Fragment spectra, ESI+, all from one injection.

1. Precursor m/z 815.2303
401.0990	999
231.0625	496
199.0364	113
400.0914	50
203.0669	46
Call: Tentative composition C44H40NaO14+. Retention time: 6.6 min.
Peak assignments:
- 199.0364 C10H8NaO3+
- 231.0625 C11H12NaO4+
- 401.0990 C22H18NaO6+

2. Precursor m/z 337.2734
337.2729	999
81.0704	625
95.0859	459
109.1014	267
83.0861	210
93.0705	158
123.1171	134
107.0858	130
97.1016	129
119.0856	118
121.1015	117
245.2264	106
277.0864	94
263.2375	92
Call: Ion C21H37O3+, likely [M+H-H2O]+ of C21H38O4; structure open. Retention time: 7.6 min.
Peak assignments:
- 81.0704 C6H9+
- 83.0861 C6H11+
- 93.0705 C7H9+
- 95.0859 C7H11+
- 97.1016 C7H13+
- 107.0858 C8H11+
- 109.1014 C8H13+
- 119.0856 C9H11+
- 121.1015 C9H13+
- 123.1171 C9H15+
- 245.2264 C18H29+ (C3H8O3 lost)
- 263.2375 C18H31O+ (C3H6O2 lost)
- 337.2729 C21H37O3+ (precursor)

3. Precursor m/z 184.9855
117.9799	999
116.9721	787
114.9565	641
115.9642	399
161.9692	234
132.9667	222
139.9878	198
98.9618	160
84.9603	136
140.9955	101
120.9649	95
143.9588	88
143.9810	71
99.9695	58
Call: Reads as inorganic or metal-containing ion. Retention time: 8.7 min.

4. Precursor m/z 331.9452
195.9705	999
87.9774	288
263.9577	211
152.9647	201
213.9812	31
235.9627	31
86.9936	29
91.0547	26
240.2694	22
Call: Reads as inorganic or metal-containing ion. Retention time: 9.7 min.

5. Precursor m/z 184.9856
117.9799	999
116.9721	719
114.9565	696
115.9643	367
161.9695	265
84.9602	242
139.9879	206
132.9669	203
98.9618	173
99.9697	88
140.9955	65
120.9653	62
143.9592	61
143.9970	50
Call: Reads as inorganic or metal-containing ion. Retention time: 8.1 min.

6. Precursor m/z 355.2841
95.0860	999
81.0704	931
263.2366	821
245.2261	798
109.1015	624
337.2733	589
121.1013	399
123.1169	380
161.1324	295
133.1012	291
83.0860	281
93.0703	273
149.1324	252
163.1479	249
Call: Ion C21H39O4+, likely [M+H]+ of C21H38O4; structure open. Retention time: 7.6 min.
Peak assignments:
- 81.0704 C6H9+
- 83.0860 C6H11+
- 93.0703 C7H9+
- 95.0860 C7H11+
- 109.1015 C8H13+
- 121.1013 C9H13+
- 123.1169 C9H15+
- 133.1012 C10H13+
- 149.1324 C11H17+
- 161.1324 C12H17+
- 163.1479 C12H19+
- 245.2261 C18H29+
- 263.2366 C18H31O+ (C3H8O3 lost)
- 337.2733 C21H37O3+ (H2O lost)

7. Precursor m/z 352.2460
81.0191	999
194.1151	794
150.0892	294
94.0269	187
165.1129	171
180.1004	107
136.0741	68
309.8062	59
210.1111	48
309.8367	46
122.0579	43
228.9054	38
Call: Ion C18H35NNaO4+, likely [M+Na]+ of C18H35NO4; structure open. Retention time: 7.2 min.
Peak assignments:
- 81.0191 CH5O4+
- 94.0269 C3H5NNaO+
- 122.0579 C5H9NNaO+
- 136.0741 C6H11NNaO+
- 150.0892 C7H13NNaO+
- 165.1129 C7H17O4+
- 180.1004 C8H15NNaO2+
- 194.1151 C9H17NNaO2+
- 210.1111 C9H17NNaO3+
Possible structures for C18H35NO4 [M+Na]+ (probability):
- 19% CCCCCCCCC1OOC(CCCCCCCC(N)=O)O1 (in silico)
- 81% something else

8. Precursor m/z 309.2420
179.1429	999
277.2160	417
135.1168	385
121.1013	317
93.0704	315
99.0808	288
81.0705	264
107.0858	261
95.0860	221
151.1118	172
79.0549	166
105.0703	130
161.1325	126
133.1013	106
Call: Tentatively the lipid FA 18:3;O methyl ester (C19H32O3, [M+H]+). Retention time: 8.0 min.
Peak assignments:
- 79.0549 C6H7+
- 81.0705 C6H9+
- 93.0704 C7H9+
- 95.0860 C7H11+
- 99.0808 C6H11O+
- 105.0703 C8H9+
- 107.0858 C8H11+
- 121.1013 C9H13+
- 133.1013 C10H13+
- 135.1168 C10H15+
- 151.1118 C10H15O+
- 161.1325 C12H17+
- 179.1429 C12H19O+
- 277.2160 C18H29O2+ (CH4O lost)

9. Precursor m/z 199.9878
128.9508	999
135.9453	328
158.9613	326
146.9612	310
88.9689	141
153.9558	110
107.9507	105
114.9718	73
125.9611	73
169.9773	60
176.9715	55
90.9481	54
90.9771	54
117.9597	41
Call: Reads as inorganic or metal-containing ion. Retention time: 6.5 min.

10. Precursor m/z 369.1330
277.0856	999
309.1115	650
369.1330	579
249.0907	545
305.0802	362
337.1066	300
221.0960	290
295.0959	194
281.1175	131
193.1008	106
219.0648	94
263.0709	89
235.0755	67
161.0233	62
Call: Ion C21H21O6+, likely [M+H]+ of C21H20O6; structure open. Retention time: 6.6 min.
Peak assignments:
- 161.0233 C9H5O3+
- 193.1008 C15H13+
- 219.0648 C12H11O4+
- 221.0960 C16H13O+
- 235.0755 C16H11O2+
- 249.0907 C17H13O2+
- 263.0709 C17H11O3+
- 277.0856 C18H13O3+ (C3H8O3 lost)
- 281.1175 C18H17O3+ (C3H4O3 lost)
- 337.1066 C20H17O5+ (CH4O lost)
- 369.1330 C21H21O6+ (precursor)

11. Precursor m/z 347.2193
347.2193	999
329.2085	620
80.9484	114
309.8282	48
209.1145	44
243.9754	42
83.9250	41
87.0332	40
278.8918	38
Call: Candidate ion formulas, none certain: C19H32NaO4+ (42% of fragment height). Retention time: 7.7 min.

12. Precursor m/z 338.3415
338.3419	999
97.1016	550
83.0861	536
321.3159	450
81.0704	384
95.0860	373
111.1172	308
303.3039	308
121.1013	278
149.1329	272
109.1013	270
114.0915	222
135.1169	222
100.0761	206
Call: Ion C22H44NO+, likely [M+H]+ of C22H43NO; structure open. Retention time: 9.6 min.
Peak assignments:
- 81.0704 C6H9+
- 83.0861 C6H11+
- 95.0860 C7H11+
- 97.1016 C7H13+
- 100.0761 C5H10NO+
- 109.1013 C8H13+
- 111.1172 C8H15+
- 114.0915 C6H12NO+
- 121.1013 C9H13+
- 135.1169 C10H15+
- 149.1329 C11H17+
- 321.3159 C22H41O+ (NH3 lost)
- 338.3419 C22H44NO+ (precursor)

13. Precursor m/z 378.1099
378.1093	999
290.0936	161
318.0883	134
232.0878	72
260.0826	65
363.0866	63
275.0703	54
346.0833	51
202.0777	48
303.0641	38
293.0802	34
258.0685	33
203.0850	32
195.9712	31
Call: Tentative composition C19H21ClNO5+. Retention time: 7.0 min.
Peak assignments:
- 202.0777 C16H10+•
- 203.0850 C16H11+
- 232.0878 C17H12O+•
- 258.0685 C15H13ClNO+
- 275.0703 C15H14ClNO2+•
- 290.0936 C19H14O3+•
- 363.0866 C18H18ClNO5+•
- 378.1093 C19H21ClNO5+ (precursor)
Possible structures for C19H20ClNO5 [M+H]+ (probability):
- 21% COC(=O)C1=C(C)C(C(C)=O)(C(=O)OC)NC(C)=C1c1ccccc1Cl
- 79% something else

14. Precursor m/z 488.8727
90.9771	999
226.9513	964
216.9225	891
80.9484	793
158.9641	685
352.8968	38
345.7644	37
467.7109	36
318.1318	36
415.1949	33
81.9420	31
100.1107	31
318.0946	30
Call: Reads as inorganic or metal-containing ion. Retention time: 9.9 min.

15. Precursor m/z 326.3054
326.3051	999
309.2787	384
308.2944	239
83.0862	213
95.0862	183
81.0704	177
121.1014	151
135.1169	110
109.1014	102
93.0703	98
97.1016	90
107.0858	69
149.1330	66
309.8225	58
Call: Tentatively the lipid NAE 18:1 (C20H39NO2, [M+H]+). Retention time: 7.8 min.
Peak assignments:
- 81.0704 C6H9+
- 83.0862 C6H11+
- 93.0703 C7H9+
- 95.0862 C7H11+
- 97.1016 C7H13+
- 107.0858 C8H11+
- 109.1014 C8H13+
- 121.1014 C9H13+
- 135.1169 C10H15+
- 149.1330 C11H17+
- 308.2944 C20H38NO+ (H2O lost)
- 309.2787 C20H37O2+ (NH3 lost)
- 326.3051 C20H40NO2+ (precursor)

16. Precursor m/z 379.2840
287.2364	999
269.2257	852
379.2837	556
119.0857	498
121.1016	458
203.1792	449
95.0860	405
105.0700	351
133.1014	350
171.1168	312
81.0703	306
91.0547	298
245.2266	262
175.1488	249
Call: Ion formula C23H39O4+; adduct and structure open. Retention time: 7.6 min.
Peak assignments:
- 81.0703 C6H9+
- 91.0547 C7H7+
- 95.0860 C7H11+
- 105.0700 C8H9+
- 119.0857 C9H11+
- 121.1016 C9H13+
- 133.1014 C10H13+
- 171.1168 C13H15+
- 175.1488 C13H19+
- 203.1792 C15H23+
- 245.2266 C18H29+
- 379.2837 C23H39O4+ (precursor)

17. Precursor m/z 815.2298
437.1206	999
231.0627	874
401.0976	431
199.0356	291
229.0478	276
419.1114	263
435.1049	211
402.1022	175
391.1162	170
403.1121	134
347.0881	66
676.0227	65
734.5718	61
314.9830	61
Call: Tentative composition C44H40NaO14+. Retention time: 7.0 min.
Peak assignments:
- 229.0478 C11H10NaO4+
- 231.0627 C11H12NaO4+
- 314.9830 C7H7O14+
- 391.1162 C21H20NaO6+
- 419.1114 C22H20NaO7+
- 435.1049 C22H20NaO8+
- 437.1206 C22H22NaO8+

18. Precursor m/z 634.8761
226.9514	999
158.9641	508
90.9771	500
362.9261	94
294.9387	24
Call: Reads as inorganic or metal-containing ion. Retention time: 9.9 min.

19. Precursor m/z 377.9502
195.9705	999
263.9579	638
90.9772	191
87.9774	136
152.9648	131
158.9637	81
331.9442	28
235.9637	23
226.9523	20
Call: Reads as inorganic or metal-containing ion. Retention time: 10.0 min.

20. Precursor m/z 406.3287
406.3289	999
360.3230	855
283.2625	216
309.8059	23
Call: Ion C23H45NNaO3+, likely [M+Na]+ of C23H45NO3; structure open. Retention time: 9.3 min.

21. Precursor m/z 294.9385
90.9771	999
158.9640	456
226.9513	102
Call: Reads as inorganic or metal-containing ion. Retention time: 9.4 min.

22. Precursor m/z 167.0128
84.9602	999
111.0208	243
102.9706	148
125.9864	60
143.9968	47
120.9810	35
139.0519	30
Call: Reads as inorganic or metal-containing ion. Retention time: 8.3 min.

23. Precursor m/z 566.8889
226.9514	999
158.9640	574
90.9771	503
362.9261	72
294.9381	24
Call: Reads as inorganic or metal-containing ion. Retention time: 9.9 min.

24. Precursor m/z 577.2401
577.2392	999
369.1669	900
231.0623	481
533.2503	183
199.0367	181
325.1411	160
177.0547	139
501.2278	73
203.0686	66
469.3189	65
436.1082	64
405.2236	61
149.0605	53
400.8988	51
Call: Tentative composition C31H38NaO9+. Retention time: 6.6 min.
Peak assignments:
- 149.0605 C9H9O2+
- 177.0547 C10H9O3+
- 199.0367 C10H8NaO3+
- 203.0686 C10H12NaO3+
- 231.0623 C11H12NaO4+
- 325.1411 C18H22NaO4+
- 369.1669 C20H26NaO5+
- 405.2236 C30H29O+
- 501.2278 C31H33O6+ (H5NaO3 lost)
- 533.2503 C30H38NaO7+ (CO2 lost)
- 577.2392 C31H38NaO9+ (precursor)
Possible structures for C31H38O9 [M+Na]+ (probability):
- 34% C=C1C(=O)C23C(OC(=O)C=Cc4ccc(OC)c(OC)c4)C1CCC2C12COC3(O)C(O)C1C(C)(C)CCC2O
- 66% something else

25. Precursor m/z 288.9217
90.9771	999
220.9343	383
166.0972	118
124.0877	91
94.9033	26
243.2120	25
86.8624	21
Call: Reads as inorganic or metal-containing ion. Retention time: 8.3 min.

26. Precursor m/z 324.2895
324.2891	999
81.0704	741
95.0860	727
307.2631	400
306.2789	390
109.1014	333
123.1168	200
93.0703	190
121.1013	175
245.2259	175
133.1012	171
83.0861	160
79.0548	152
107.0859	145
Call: Ion C20H38NO2+, likely [M+H]+ of C20H37NO2; structure open. Retention time: 7.0 min.
Peak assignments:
- 79.0548 C6H7+
- 81.0704 C6H9+
- 83.0861 C6H11+
- 93.0703 C7H9+
- 95.0860 C7H11+
- 107.0859 C8H11+
- 109.1014 C8H13+
- 121.1013 C9H13+
- 123.1168 C9H15+
- 133.1012 C10H13+
- 245.2259 C18H29+ (C2H9NO2 lost)
- 306.2789 C20H36NO+ (H2O lost)
- 307.2631 C20H35O2+ (NH3 lost)
- 324.2891 C20H38NO2+ (precursor)

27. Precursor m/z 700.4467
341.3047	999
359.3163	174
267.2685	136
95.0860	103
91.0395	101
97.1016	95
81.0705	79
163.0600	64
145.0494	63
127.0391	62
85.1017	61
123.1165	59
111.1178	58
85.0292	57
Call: Tentative composition C33H66NO14+. Retention time: 6.5 min.
Peak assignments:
- 81.0705 C6H9+
- 85.0292 C4H5O2+
- 85.1017 C6H13+
- 91.0395 C3H7O3+
- 95.0860 C7H11+
- 97.1016 C7H13+
- 111.1178 C8H15+
- 123.1165 C9H15+
- 127.0391 C6H7O3+
- 145.0494 C6H9O4+
- 163.0600 C6H11O5+
- 267.2685 C18H35O+
- 341.3047 C21H41O3+
- 359.3163 C21H43O4+

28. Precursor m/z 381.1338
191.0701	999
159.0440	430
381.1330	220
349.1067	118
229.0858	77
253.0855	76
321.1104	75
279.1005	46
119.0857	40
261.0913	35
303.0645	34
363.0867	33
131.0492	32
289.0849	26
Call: Tentative composition C22H21O6+. Retention time: 6.8 min.
Peak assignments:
- 159.0440 C10H7O2+
- 191.0701 C11H11O3+
- 229.0858 C14H13O3+
- 253.0855 C16H13O3+
- 349.1067 C21H17O5+ (CH4O lost)
- 381.1330 C22H21O6+ (precursor)

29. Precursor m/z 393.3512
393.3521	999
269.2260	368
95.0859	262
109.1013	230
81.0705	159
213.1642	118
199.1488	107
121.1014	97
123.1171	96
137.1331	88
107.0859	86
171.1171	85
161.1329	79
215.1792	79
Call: Tentative composition C29H45+. Retention time: 8.3 min.
Peak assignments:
- 81.0705 C6H9+
- 95.0859 C7H11+
- 107.0859 C8H11+
- 109.1013 C8H13+
- 121.1014 C9H13+
- 123.1171 C9H15+
- 137.1331 C10H17+
- 161.1329 C12H17+
- 171.1171 C13H15+
- 199.1488 C15H19+
- 213.1642 C16H21+
- 215.1792 C16H23+
- 269.2260 C20H29+
- 393.3521 C29H45+ (precursor)

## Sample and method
Organism or sample type: Stachytarpheta cayennensis
MS platform: Q Exactive
Run details: extract: methanol-water (4:1); latitude and longitude as deposited: 21.64 N, 158.05 W; material: plant; method: C18 reverse phase, positive mode, Q Exactive
Data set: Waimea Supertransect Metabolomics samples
